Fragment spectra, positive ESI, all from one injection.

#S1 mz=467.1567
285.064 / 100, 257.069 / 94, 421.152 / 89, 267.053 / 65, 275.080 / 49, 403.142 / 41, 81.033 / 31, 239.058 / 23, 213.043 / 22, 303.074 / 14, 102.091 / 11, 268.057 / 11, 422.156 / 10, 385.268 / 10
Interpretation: Mass differences fit CH2O2 to 421.152, CH2O2 + H2O to 403.142. By mass alone: 102.091 C5H12NO+, 81.033 C5H5O+. No confident formula. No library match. Eluted at 143 s.

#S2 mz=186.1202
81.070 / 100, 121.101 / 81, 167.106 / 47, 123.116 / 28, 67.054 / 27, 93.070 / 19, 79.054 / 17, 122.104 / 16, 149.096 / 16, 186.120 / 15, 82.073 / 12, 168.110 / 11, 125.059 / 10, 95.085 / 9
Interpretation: Likely formula C10H16O3 ([M+H]+, ion C10H17O3+). The selected precursor is its M+1 isotope peak. Confidence 0.88. Eluted at 149 s.

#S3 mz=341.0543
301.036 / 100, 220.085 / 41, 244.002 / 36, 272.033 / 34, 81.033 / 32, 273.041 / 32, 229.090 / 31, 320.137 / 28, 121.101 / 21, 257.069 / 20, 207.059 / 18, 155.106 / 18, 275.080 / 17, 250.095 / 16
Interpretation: By mass alone: 155.106 C9H15O2+, 81.033 C5H5O+. No confident formula. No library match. Eluted at 148 s.

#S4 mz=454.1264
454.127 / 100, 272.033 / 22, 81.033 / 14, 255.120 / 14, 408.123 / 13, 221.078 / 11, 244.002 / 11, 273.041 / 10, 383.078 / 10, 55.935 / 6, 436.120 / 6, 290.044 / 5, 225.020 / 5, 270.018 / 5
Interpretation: Probably not a sample metabolite as such: iron adduct ion, FeC18H28N3O7+. This scan alone may not settle the call. Confidence 0.74. Eluted at 147 s.

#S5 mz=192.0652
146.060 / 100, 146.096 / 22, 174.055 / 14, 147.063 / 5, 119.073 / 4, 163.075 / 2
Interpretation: Likely (2-oxo-2,3-dihydro-1H-indol-3-yl)acetic acid, O=C(O)CC1C(O)=Nc2ccccc21 (C10H9NO3, [M+H]+). Confidence 0.76. Eluted at 148 s.
Possible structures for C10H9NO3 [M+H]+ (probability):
(2-oxo-2,3-dihydro-1H-indol-3-yl)acetic acid, O=C(O)CC1C(O)=Nc2ccccc21 0.76
4-hydroxy-1,2-dihydroquinoline-2-carboxylic acid, O=C(O)C1C=C(O)c2ccccc2N1 0.03
other 0.21
Assigned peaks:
146.060 C9H8NO+ loss of CH2O2
174.055 C10H8NO2+ loss of H2O

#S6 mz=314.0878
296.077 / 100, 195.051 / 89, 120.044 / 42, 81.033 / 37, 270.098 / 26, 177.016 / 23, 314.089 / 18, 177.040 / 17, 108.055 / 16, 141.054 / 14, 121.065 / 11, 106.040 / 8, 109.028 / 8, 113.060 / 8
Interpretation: [M+H]+ of C14H11N5O4; best candidate, uncertain: 4-[(2,4-dioxo-1H-pteridin-6-yl)methylamino]benzoic acid, O=C(O)c1ccc(NCc2cnc3[nH]c(=O)[nH]c(=O)c3n2)cc1. Confidence 0.65. Eluted at 148 s.
Possible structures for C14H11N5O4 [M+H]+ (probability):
4-[(2,4-dioxo-1H-pteridin-6-yl)methylamino]benzoic acid, O=C(O)c1ccc(NCc2cnc3[nH]c(=O)[nH]c(=O)c3n2)cc1 0.65
other 0.35
Assigned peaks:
81.033 C5H5O+
106.040 C5H4N3+
108.055 C5H6N3+
109.028 C6H5O2+
120.044 C7H6NO+
121.065 C8H9O+
177.040 C7H5N4O2+
195.051 C7H7N4O3+
270.098 C13H12N5O2+ loss of CO2
296.077 C14H10N5O3+ loss of H2O
314.089 C14H12N5O4+ (precursor)

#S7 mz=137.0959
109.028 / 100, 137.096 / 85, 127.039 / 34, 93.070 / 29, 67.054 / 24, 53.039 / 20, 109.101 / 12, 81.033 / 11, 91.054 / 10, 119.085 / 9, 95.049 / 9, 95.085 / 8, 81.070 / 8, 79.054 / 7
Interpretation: The ion is C9H13O+. Eluted at 148 s.

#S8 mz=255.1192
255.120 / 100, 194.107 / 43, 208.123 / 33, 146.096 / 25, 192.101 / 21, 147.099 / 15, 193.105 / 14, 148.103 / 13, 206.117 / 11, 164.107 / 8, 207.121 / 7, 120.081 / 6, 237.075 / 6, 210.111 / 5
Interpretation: By mass alone: 164.107 C10H14NO+. No confident formula. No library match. Eluted at 144 s.

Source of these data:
Sample origin: Alternaria
Acquired on: Q Exactive
Extract: ethyl acetate
Material: fungal culture extract
Method: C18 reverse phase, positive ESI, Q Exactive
Time: 3 weeks
Title: Chemical and Genetic Fungal Diversity
Keywords: LCMS, ALTERNARIA
